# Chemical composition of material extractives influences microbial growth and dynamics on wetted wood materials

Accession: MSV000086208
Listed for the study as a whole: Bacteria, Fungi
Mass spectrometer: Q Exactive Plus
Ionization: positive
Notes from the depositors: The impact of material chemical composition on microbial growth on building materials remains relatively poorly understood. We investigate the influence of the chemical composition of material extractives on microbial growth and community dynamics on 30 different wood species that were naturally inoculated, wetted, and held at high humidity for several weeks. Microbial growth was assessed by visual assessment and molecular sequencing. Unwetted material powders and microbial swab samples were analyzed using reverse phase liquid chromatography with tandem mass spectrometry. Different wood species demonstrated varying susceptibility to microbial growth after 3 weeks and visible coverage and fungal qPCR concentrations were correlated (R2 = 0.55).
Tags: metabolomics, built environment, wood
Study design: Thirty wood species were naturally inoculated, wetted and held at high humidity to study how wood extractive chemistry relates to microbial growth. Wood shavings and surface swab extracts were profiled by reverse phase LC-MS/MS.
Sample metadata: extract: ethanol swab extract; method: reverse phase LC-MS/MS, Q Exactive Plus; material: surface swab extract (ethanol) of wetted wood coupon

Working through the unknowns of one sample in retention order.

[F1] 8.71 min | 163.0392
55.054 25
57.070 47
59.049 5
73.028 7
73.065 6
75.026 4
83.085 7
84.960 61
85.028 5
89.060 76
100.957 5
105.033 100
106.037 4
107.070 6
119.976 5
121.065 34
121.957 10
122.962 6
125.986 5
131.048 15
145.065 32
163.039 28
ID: Ion formula C9H7O3+; adduct and structure open. This scan alone may not settle the call.

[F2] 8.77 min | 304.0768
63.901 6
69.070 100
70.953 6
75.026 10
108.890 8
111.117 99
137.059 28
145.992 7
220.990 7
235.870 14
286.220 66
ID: Low-mass fragments fit 69.070 C5H9+.

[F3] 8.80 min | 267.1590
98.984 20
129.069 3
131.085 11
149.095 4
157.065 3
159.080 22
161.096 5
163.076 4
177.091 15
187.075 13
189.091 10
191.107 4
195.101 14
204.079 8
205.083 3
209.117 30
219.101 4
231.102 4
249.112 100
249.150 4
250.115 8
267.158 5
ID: Ion formula C15H23O4+; adduct and structure open. This scan alone may not settle the call. Some main peaks are unassigned, so the spectrum may be mixed.

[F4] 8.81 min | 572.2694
107.049 3
131.049 3
137.059 3
145.065 3
151.075 4 C9H11O2+
161.060 5 C10H9O2+
163.075 22 C10H11O2+
167.070 100 C9H11O3+
168.074 3
177.091 5 C11H13O2+
179.070 3
181.049 3
181.086 9 C10H13O3+
187.075 4
193.086 35 C11H13O3+
201.091 3
233.117 8 C14H17O3+
237.113 5 C13H17O4+
249.112 7 C14H17O4+
250.115 5
323.127 3
355.153 6
ID: [M+NH4]+ of C27H38O12; a weak lead is Ssioriside, COc1cc(CC(CO)C(COC2OCC(O)C(O)C2O)Cc2cc(OC)c(O)c(OC)c2)cc(OC)c1O or something close to it. (p = 0.68).
Candidates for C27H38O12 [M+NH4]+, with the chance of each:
  Ssioriside, COc1cc(CC(CO)C(COC2OCC(O)C(O)C2O)Cc2cc(OC)c(O)c(OC)c2)cc(OC)c1O, p=68%
  other, p=32%

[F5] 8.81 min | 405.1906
69.020 2
76.962 2
99.969 2
107.049 3
131.049 3
161.060 5 C10H9O2+
163.075 17 C10H11O2+
167.070 100 C9H11O3+
168.075 3
179.873 3
193.086 24 C11H13O3+
314.060 3
356.000 3
373.700 3
ID: Ion C22H29O7+, likely [M+H]+ of C22H28O7; structure open. (p = 0.72).
Candidates, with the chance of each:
  COc1cc(CCC(=O)CC(O)CCc2cc(OC)c(O)c(OC)c2)ccc1O as [M+H]+, p=30%
  COc1cc(CCC2CC(O)CC(c3cc(OC)c(O)c(OC)c3)O2)ccc1O as [M+H]+, p=9%
  5,5'-Dimethoxysecoisolariciresinol, COc1cc(CC(CO)C(CO)Cc2cc(OC)c(O)c(OC)c2)cc(OC)c1O as [M+H-H2O]+, p=4%
  other, p=57%

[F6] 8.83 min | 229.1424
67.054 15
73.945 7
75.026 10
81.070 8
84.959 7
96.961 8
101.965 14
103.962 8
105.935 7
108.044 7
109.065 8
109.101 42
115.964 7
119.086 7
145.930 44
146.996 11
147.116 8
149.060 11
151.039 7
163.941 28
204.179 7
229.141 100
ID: Best ion formula, uncertain: C12H21O4+. This scan alone may not settle the call.

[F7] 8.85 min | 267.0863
55.018 5 C3H3O+
98.984 31
131.085 7 C10H11+
159.080 23 C11H11O+
161.060 27 C10H9O2+
161.095 16 C11H13O+
163.075 16 C10H11O2+
177.055 25 C10H9O3+
177.091 31 C11H13O2+
178.062 6
179.070 16 C10H11O3+
187.075 21 C12H11O2+
189.091 19 C12H13O2+
195.101 31 C11H15O3+
203.070 24 C12H11O3+
204.077 8
209.117 25
221.081 15 C12H13O4+
231.102 8
249.112 100
249.149 5
250.115 7
ID: Ion C13H15O6+, likely [M+H]+ of C13H14O6; structure open. (p = 0.84)

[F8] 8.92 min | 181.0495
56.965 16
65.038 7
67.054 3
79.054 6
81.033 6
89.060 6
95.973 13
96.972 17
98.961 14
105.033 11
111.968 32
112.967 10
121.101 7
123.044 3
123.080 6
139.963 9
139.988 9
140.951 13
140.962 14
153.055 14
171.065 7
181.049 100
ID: Best ion formula, uncertain: C9H9O4+. Another ion of the same compound would help confirm this.

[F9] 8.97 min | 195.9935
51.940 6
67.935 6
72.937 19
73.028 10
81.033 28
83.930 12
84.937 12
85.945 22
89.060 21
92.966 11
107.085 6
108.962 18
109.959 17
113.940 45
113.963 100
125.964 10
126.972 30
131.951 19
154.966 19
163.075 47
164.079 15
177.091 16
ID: Likely metal adduct ion. (p = 0.69)

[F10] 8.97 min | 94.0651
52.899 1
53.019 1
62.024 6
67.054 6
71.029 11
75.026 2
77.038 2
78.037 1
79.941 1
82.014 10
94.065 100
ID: Best ion formula, uncertain: C6H8N+. This spectrum alone may not be enough to confirm it.

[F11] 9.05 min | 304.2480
69.070 100 C5H9+
75.026 10
80.038 4
83.877 5
95.888 4
111.117 95 C8H15+
134.935 5
137.060 8 C8H9O2+
150.998 5
228.859 5
235.870 8
273.039 7
286.218 52
ID: Best ion formula, uncertain: C16H34NO4+. Another ion of the same compound would help confirm this. (p = 0.67)

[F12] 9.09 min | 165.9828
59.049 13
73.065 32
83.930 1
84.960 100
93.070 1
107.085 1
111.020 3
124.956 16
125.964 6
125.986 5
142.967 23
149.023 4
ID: Likely inorganic or metal-containing ion. (p = 0.80)

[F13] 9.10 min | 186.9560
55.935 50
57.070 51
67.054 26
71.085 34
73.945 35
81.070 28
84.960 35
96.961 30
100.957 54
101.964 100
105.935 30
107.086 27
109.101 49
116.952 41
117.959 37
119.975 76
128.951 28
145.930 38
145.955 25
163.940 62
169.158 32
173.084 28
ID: Likely inorganic or metal-containing ion. (p = 0.80)

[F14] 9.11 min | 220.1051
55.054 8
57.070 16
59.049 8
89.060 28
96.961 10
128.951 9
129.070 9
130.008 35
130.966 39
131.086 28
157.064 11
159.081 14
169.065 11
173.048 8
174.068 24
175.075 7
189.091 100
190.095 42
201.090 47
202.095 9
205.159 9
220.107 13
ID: Best ion formula, uncertain: C13H15O3+. What was isolated is the M+1 isotope of that ion. (p = 0.83)

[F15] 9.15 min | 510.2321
74.090 6
127.968 6
137.060 26 C8H9O2+
149.059 12 C9H9O2+
151.075 100 C9H11O2+
152.077 7
161.060 8 C10H9O2+
163.075 8 C10H11O2+
177.091 7 C11H13O2+
189.091 44 C12H13O2+
191.072 6
253.793 7
255.102 15 C16H15O3+
285.112 16 C17H17O4+
287.128 88 C17H19O4+
313.142 49 C19H21O4+
331.153 31 C19H23O5+
431.843 7
478.151 8
480.401 8
ID: [M+NH4]+ of C25H32O10; a weak lead is COc1cc(C2Oc3c(OC)cc(CCCO)cc3C2COC2OCC(O)C(O)C2O)ccc1O or something close to it. (p = 0.52).
Candidates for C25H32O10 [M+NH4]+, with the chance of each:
  COc1cc(C2Oc3c(OC)cc(CCCO)cc3C2COC2OCC(O)C(O)C2O)ccc1O, p=9%
  COc1cc(C2Oc3c(OC)cc(CCCO)cc3C2COC2OC(CO)C(O)C2O)ccc1O, p=3%
  other, p=88%
